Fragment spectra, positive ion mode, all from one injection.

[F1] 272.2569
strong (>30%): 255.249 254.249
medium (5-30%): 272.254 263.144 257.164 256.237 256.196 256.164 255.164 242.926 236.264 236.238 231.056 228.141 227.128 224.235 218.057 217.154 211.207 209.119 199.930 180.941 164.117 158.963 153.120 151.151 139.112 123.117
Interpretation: Tentative composition C16H34NO2+. Some main peaks are unassigned, so the spectrum may be mixed. tR 5.1 min.

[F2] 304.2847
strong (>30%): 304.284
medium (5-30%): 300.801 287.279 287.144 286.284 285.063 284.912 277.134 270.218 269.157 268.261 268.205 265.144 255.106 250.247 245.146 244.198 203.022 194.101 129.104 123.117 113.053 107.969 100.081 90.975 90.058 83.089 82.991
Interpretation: Tentative composition C17H38NO3+. A better scan would help confirm this. Some main peaks are unassigned, so the spectrum may be mixed. tR 5.1 min.

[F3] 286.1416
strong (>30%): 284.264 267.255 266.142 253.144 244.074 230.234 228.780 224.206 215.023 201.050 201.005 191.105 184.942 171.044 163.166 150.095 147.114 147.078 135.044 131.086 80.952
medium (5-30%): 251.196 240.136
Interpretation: Mass differences fit CH2O2 to 240.136. By mass alone: 131.086 C10H11+. tR 5.2 min.

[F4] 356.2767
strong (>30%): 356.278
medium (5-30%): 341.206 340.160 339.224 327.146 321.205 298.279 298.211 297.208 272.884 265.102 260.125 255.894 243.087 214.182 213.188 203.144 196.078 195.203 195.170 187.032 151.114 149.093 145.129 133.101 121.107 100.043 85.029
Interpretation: Tentative composition C20H38NO4+. A better scan would help confirm this. tR 5.2 min.

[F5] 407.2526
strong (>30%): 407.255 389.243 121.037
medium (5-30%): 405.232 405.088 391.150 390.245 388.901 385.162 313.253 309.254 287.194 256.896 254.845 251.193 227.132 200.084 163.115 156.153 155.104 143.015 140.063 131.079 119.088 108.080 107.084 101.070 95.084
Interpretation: Mass differences fit H2O to 389.243. By mass alone: 101.070 C4H9N2O+. tR 5.2 min.

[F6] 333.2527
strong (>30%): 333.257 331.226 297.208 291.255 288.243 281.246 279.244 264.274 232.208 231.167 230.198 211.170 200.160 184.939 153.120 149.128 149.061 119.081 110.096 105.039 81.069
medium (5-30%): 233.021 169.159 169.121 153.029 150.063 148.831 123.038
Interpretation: By mass alone: 110.096 C7H12N+. tR 5.2 min.

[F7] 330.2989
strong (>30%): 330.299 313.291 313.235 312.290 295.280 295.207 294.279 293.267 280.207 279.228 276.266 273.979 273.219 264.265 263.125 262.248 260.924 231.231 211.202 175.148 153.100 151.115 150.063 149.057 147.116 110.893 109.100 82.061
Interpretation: Tentative composition C19H40NO3+. A better scan would help confirm this. Some main peaks are unassigned, so the spectrum may be mixed. tR 5.3 min.

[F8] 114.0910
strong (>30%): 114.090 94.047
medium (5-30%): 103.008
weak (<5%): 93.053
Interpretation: Ion formula C6H12NO+; adduct and structure open. A better scan would help confirm this. tR 5.3 min.

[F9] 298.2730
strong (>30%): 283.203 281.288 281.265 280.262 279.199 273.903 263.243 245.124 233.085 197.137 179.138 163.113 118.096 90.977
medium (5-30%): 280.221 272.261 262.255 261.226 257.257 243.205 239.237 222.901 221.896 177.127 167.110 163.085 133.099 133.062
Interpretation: Tentative composition C18H36NO2+. Some main peaks are unassigned, so the spectrum may be mixed. tR 5.3 min.

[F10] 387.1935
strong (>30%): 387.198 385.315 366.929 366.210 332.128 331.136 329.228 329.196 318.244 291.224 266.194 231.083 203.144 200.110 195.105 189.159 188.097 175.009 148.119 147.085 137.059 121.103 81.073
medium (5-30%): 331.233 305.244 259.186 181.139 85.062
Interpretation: Tentative composition C21H27N2O5+. A better scan would help confirm this. Some main peaks are unassigned, so the spectrum may be mixed. tR 5.3 min.

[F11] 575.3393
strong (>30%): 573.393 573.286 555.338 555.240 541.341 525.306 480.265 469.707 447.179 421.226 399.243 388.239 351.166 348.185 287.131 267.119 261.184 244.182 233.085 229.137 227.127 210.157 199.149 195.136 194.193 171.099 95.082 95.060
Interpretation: Ion formula C29H51O11+; adduct and structure open. A better scan would help confirm this. Some main peaks are unassigned, so the spectrum may be mixed. tR 5.3 min.

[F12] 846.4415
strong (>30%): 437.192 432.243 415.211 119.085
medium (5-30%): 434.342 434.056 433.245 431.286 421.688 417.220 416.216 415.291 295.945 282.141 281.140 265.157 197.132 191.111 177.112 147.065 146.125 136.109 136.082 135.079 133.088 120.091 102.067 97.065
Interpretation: Ion C48H64NO12+, likely [2M+NH4]+ of C24H30O6; structure open. Another ion of the same compound would help confirm this. tR 5.4 min.
Peak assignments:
  434.342 C30H44NO+
  432.243 C17H38NO11+
  417.220 C31H29O+
  415.211 C24H31O6+
  281.140 C15H21O5+
  265.157 C19H21O+
  197.132 C15H17+
  147.065 C6H11O4+
  135.079 C9H11O+
  119.085 C9H11+
  97.065 C6H9O+

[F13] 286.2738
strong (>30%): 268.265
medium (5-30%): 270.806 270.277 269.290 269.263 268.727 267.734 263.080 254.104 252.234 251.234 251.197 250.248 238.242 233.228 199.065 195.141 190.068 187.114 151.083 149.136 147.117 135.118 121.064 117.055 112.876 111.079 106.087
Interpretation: Ion formula C17H36NO2+; adduct and structure open. tR 5.4 min.

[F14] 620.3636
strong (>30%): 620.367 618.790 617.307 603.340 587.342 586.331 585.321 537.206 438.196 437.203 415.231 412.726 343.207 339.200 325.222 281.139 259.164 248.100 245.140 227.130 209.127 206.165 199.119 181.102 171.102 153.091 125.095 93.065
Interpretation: Ion formula C30H54NO12+; adduct and structure open. A better scan would help confirm this. tR 5.4 min.
Peak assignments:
  620.367 precursor
  603.340 C30H51O12+ (NH3 lost)
  438.196 C18H32NO11+
  437.203 C19H33O11+
  415.231 C21H35O8+
  339.200 C15H31O8+
  325.222 C15H33O7+
  281.139 C15H21O5+
  181.102 C14H13+
  171.102 C9H15O3+
  153.091 C9H13O2+
  125.095 C8H13O+

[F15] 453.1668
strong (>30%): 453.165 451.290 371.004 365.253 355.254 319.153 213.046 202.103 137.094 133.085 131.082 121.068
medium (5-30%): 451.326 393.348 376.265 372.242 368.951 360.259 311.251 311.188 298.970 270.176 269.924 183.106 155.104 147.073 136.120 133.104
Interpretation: Tentative composition C24H30KO6+. Another ion of the same compound would help confirm this. Some main peaks are unassigned, so the spectrum may be mixed. tR 5.4 min.

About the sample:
Sample origin: Homo sapiens
Mass spectrometer: maXis
Time: week 9
Clinical group: healthy
Treatment: personal products resumed
Method: C18 positive ESI, maXis Q-TOF
Material: skin swab, Arm
Study: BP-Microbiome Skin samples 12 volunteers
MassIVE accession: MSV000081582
